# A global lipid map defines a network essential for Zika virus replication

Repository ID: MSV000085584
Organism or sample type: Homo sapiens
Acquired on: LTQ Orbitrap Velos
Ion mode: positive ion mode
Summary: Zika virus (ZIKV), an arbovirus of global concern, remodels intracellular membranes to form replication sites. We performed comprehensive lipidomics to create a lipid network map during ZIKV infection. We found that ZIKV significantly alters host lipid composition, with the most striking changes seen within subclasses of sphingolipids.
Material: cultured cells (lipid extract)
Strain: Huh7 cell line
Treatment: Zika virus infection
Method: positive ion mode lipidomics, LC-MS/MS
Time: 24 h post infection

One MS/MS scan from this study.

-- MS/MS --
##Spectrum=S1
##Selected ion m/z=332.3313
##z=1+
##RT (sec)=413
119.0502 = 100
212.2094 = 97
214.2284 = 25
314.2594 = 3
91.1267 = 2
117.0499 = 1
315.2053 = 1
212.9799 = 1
Ion formula C23H42N+; adduct and structure open. This scan alone may not settle the call. Some main peaks are unassigned, so the spectrum may be mixed.
